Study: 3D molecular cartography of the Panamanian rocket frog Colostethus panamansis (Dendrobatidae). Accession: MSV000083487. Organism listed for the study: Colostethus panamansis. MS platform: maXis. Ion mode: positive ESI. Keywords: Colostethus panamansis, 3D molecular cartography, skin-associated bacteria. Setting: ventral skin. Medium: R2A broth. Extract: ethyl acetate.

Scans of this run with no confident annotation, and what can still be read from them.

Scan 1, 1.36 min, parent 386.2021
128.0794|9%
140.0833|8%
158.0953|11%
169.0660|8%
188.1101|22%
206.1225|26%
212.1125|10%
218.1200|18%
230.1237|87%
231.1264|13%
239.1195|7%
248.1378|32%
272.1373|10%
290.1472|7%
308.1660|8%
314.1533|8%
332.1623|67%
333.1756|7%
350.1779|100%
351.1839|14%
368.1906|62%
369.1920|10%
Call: Losses from the precursor: H2O to 368.1906, 2 H2O to 350.1779. No confident formula. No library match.

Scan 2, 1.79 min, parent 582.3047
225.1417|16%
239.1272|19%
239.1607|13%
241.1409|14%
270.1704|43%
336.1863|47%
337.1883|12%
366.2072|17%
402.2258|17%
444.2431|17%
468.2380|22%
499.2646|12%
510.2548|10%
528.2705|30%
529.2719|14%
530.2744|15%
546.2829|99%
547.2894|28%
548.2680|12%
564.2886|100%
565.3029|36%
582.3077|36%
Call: Losses from the precursor: 2 H2O to 546.2829, 3 H2O to 528.2705. No confident formula. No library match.

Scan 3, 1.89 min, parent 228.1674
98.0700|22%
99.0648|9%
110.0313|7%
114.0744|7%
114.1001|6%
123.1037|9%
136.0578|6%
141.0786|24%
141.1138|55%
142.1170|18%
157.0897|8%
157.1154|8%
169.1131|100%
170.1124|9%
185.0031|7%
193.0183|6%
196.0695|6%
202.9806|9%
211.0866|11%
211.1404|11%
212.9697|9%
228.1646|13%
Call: Losses from the precursor: NH3 to 211.1404. No confident formula. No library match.

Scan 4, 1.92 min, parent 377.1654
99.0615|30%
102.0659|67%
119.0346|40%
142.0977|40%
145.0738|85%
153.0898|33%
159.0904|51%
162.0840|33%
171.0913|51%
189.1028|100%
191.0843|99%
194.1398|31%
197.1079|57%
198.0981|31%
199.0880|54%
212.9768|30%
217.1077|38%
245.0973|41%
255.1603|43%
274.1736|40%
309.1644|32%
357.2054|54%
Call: Formula candidates: C18H25N4O3S+ 0.09. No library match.

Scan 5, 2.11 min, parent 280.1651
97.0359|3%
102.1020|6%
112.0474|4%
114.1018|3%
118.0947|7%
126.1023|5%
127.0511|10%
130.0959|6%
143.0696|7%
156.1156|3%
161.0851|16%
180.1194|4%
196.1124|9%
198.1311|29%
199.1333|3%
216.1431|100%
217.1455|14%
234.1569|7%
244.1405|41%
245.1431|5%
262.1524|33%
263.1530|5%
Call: Losses from the precursor: H2O to 262.1524. By mass alone: 130.0959 C5H12N3O+, 102.1020 C4H12N3+. No confident formula. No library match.

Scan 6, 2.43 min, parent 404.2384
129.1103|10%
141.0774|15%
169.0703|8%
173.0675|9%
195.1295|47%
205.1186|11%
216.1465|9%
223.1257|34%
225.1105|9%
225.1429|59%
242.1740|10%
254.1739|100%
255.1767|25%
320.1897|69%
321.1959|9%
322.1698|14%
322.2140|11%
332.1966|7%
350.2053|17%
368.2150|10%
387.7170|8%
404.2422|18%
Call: Losses from the precursor: 2 H2O to 368.2150, 3 H2O to 350.2053. No confident formula. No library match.

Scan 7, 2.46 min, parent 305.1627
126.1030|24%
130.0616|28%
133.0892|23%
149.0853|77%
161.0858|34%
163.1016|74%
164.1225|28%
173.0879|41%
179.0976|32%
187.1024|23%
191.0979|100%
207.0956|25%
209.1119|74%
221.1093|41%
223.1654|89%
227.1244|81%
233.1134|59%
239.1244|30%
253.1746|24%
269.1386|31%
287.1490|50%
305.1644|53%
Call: No confident formula. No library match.

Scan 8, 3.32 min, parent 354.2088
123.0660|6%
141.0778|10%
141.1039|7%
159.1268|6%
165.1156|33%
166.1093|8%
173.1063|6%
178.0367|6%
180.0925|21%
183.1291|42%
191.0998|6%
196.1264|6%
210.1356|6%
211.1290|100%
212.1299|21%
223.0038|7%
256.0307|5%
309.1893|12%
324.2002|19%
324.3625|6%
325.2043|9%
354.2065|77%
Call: Losses from the precursor: CH2O to 324.2002, CH3NO to 309.1893. By mass alone: 141.1039 C7H13N2O+. No confident formula. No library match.

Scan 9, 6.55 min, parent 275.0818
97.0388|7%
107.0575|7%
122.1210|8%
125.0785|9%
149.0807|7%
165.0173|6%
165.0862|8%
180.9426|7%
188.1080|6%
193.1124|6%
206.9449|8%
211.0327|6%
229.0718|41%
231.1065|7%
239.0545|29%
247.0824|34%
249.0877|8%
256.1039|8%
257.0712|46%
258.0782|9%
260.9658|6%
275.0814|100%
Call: Losses from the precursor: H2O to 257.0712. No confident formula. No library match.

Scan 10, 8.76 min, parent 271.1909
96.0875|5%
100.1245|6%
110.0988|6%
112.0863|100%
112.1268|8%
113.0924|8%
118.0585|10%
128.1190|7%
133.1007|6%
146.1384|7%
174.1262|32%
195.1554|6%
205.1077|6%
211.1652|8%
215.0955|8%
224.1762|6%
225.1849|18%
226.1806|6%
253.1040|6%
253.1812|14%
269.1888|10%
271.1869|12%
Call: Losses from the precursor: H2O to 253.1812, CH2O2 to 225.1849. No confident formula. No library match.

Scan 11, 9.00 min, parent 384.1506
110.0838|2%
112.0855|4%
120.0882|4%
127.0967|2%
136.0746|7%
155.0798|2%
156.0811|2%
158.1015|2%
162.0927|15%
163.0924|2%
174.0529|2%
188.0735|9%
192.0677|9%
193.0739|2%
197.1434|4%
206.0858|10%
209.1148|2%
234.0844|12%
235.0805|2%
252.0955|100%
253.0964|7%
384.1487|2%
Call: No confident formula. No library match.

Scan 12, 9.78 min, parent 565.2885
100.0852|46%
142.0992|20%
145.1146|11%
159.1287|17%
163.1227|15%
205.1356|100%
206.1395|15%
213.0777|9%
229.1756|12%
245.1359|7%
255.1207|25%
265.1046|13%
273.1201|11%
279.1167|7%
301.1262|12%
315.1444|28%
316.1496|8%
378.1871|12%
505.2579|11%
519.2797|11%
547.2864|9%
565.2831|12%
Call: Losses from the precursor: CH2O2 to 519.2797. By mass alone: 100.0852 C4H10N3+. No confident formula. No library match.

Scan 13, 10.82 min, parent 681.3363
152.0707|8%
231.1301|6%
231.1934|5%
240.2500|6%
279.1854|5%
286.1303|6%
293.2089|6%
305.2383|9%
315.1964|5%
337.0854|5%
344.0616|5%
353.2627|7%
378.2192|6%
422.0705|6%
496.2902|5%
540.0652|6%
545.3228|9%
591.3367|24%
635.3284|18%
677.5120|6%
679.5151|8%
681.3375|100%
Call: Losses from the precursor: CH2O2 to 635.3284. Formula candidates: C37H49N2O10+ 0.11. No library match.

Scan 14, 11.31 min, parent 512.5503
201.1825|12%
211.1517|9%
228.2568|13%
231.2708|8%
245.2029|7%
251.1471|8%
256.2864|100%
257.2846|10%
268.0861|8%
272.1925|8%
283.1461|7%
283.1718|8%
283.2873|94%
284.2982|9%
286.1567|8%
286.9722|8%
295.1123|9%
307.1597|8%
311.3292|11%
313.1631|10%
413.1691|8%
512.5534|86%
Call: Formula candidates: C32H70N3O+ 0.08. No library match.

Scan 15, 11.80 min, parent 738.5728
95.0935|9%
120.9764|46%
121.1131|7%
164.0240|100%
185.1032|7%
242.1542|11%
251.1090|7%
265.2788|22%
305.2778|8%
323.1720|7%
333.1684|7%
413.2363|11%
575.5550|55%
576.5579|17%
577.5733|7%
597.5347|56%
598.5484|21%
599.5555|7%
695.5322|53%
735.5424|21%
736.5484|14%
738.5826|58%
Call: No confident formula. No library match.

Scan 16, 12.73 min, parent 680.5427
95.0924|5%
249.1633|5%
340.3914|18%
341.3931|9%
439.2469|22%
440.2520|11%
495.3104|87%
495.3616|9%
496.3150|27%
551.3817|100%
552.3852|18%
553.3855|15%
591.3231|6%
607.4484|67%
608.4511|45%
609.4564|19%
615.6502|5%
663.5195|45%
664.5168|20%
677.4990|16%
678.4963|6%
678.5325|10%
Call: Losses from the precursor: NH3 to 663.5195. Formula candidates: C47H70NO2+ 0.37. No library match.

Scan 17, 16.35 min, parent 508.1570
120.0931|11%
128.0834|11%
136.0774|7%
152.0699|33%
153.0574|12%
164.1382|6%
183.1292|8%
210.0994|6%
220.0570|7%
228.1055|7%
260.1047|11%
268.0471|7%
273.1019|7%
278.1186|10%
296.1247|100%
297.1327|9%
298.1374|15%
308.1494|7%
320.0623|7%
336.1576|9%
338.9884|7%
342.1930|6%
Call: Formula candidates: C22H26N3O11+ 0.18. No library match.

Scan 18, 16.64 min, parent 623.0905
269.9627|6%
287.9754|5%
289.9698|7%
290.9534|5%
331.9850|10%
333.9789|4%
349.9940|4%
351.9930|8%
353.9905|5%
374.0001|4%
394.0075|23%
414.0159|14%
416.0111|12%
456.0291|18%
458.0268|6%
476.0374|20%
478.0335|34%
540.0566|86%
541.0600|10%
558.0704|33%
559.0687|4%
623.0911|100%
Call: Formula candidates: C18H29N2O18P2+ 0.08. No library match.

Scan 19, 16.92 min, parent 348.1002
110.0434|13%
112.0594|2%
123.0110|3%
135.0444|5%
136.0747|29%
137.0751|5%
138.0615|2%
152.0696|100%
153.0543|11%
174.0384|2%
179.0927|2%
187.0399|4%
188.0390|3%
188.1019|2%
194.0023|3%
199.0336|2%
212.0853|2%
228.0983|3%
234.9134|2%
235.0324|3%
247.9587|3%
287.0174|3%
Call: Formula candidates: C16H18N3O4S+ 0.48. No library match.

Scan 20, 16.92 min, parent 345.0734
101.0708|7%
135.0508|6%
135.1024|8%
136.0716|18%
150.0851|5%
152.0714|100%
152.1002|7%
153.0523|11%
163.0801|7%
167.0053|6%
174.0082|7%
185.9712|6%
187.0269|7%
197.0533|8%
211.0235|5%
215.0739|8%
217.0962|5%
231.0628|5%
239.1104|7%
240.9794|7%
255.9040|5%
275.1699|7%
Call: By mass alone: 101.0708 C4H9N2O+. Formula candidates: C11H18N2NaO7S+ 0.14. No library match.

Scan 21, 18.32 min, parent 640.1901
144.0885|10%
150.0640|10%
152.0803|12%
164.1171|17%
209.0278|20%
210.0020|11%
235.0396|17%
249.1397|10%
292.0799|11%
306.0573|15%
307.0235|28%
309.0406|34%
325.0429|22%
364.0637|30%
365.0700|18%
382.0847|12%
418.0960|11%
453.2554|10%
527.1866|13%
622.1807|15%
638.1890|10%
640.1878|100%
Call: Losses from the precursor: H2O to 622.1807. Formula candidates: C38H30N3O5S+ 0.11. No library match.
